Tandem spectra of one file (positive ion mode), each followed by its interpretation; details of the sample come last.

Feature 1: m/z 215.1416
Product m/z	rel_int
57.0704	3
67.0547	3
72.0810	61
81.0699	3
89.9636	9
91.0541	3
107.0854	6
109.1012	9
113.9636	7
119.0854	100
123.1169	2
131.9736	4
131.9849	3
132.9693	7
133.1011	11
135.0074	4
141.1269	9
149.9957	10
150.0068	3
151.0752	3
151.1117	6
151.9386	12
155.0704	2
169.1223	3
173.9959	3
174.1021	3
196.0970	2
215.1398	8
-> Small ions: 151.1117 C10H15O+, 133.1011 C10H13+, 119.0854 C9H11+, 109.1012 C8H13+, 107.0854 C8H11+. Eluted at 5.2 min.

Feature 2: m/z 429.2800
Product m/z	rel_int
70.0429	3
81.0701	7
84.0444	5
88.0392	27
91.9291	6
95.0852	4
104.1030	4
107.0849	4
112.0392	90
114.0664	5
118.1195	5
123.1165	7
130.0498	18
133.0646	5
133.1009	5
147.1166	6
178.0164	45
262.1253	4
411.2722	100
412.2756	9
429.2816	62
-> Small ions: 130.0498 C5H8NO3+, 123.1165 C9H15+, 112.0392 C5H6NO2+, 88.0392 C3H6NO2+, 81.0701 C6H9+. Eluted at 5.3 min.

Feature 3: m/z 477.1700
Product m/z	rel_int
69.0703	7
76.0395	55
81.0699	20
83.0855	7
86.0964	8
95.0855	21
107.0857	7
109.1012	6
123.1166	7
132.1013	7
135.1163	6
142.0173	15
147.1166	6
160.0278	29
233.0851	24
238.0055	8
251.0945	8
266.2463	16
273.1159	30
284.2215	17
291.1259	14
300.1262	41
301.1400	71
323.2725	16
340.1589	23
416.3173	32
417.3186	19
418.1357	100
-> Small ions: 123.1166 C9H15+, 95.0855 C7H11+, 86.0964 C5H12N+, 81.0699 C6H9+, 76.0395 C2H6NO2+. Eluted at 5.1 min.

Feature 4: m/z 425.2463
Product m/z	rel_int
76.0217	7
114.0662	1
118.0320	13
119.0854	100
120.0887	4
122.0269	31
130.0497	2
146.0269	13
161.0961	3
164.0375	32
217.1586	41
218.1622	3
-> Candidate ion formulas, none certain: C22H37N2O4S+ (score 0.73, explains 97%). If right, neutral C22H36N2O4S, [M+H]+. Small ions: 119.0854 C9H11+. Eluted at 5.1 min.

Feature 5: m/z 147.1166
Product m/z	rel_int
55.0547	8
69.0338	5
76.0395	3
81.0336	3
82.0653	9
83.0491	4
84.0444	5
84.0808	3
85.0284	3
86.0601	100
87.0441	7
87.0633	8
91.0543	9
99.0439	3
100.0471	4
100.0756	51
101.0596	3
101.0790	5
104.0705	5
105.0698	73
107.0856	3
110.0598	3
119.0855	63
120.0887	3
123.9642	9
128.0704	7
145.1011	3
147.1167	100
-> Composition C11H15+; not identified further. Possibly formed in the source. Eluted at 4.9 min.

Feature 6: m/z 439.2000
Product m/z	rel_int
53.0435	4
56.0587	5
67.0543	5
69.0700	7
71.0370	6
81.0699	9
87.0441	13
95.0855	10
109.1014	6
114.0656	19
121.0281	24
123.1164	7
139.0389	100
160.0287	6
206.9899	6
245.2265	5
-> Candidate ion formulas, none certain: C20H31N4O5S+ (score 0.12, explains 87%). Small ions: 139.0389 C7H7O3+, 114.0656 C4H8N3O+, 95.0855 C7H11+, 87.0441 C4H7O2+, 81.0699 C6H9+. Eluted at 5.2 min.

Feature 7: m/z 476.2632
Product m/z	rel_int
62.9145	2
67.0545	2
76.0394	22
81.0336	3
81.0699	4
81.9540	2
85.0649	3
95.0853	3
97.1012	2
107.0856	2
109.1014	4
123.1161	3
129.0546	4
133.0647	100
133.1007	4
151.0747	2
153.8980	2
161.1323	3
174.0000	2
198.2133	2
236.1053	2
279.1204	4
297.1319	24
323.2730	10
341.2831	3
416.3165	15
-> Candidate ion formulas, none certain: C26H38NO7+ (score 0.71, explains 83%). Small ions: 76.0394 C2H6NO2+. Eluted at 5.2 min.

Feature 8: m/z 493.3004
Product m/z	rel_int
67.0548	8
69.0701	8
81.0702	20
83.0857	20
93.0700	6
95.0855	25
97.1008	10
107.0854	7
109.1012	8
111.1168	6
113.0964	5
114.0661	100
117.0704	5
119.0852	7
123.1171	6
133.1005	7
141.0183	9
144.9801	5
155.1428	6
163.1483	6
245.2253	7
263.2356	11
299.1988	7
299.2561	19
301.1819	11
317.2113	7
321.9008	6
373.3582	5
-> Composition C24H45O10+; not identified further. This ion alone may not settle the call. Eluted at 5.1 min.

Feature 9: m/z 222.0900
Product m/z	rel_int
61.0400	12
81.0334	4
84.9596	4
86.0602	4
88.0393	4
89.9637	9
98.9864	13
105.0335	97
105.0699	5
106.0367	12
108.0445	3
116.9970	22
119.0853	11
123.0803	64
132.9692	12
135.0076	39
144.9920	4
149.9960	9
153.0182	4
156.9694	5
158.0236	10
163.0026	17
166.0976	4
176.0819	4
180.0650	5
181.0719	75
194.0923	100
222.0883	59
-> Small ions: 119.0853 C9H11+. Eluted at 5.0 min.

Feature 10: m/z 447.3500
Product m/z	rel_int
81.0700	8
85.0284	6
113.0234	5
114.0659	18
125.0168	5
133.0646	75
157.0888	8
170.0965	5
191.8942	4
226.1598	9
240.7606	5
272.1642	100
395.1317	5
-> Small ions: 170.0965 C12H12N+, 114.0659 C4H8N3O+, 85.0284 C4H5O2+, 81.0700 C6H9+. Eluted at 5.1 min.

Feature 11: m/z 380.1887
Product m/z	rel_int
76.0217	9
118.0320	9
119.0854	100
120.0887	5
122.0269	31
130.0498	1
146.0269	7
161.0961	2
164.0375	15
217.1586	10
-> Likely formula C20H29NO4S ([M+H]+, ion C20H30NO4S+). Estimated probability 0.73. Eluted at 5.1 min.

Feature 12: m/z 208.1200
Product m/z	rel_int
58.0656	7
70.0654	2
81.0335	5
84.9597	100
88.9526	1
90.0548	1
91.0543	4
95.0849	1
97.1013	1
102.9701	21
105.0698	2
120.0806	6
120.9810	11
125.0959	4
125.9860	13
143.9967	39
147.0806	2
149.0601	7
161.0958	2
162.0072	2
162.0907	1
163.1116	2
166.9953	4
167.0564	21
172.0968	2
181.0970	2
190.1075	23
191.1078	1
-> Small ions: 58.0656 C3H8N+. Eluted at 5.3 min.

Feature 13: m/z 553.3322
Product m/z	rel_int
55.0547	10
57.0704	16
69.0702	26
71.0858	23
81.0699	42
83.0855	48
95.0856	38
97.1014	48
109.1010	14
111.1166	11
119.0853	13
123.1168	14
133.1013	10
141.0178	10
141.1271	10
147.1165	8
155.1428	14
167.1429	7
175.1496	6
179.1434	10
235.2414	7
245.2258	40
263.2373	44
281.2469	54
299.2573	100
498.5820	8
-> Candidate ion formulas, none certain: C25H49N2O11+ (score 0.30, explains 100%). Small ions: 97.1014 C7H13+, 95.0856 C7H11+, 83.0855 C6H11+, 81.0699 C6H9+, 69.0702 C5H9+. Eluted at 5.1 min.

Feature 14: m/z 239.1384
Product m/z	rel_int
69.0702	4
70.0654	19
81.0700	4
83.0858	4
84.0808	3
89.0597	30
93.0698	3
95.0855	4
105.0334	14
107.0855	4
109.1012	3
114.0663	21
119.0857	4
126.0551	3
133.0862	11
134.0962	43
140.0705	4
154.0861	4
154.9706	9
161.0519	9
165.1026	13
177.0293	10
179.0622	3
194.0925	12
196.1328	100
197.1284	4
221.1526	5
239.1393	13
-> Likely formula C12H18N2O3 ([M+H]+, ion C12H19N2O3+). Estimated probability 0.77. Eluted at 5.0 min.
Structure candidates for C12H18N2O3 [M+H]+, most likely first: Secobarbital, C=CCC1(C(C)CCC)C(O)=NC(=O)N=C1O 0.17 | 5-pentyl-5-prop-1-en-2-yl-1,3-diazinane-2,4,6-trione, C=C(C)C1(CCCCC)C(=O)NC(=O)NC1=O 0.04 | something else 0.79

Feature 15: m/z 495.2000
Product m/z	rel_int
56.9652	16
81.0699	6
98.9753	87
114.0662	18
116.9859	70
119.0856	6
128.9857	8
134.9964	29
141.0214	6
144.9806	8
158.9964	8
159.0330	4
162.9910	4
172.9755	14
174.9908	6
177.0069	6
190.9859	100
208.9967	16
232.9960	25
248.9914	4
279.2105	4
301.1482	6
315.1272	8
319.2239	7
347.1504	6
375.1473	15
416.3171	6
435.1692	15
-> Small ions: 119.0856 C9H11+, 114.0662 C4H8N3O+, 81.0699 C6H9+. Eluted at 5.0 min.

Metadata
Organism: Homo sapiens
MS platform: Q Exactive
Preparation in this study: Urine analyzed by C18 reversed-phase UHPLC on a Q Exactive mass spectrometer in positive ionization mode.
Sample: method: C18 RP-UHPLC positive mode, Q Exactive; material: urine; clinical group: type 1 diabetes
Dataset: SEED Grants - - Urine
Keywords: GNPS, Urine, SEED Grants, Metabolomics
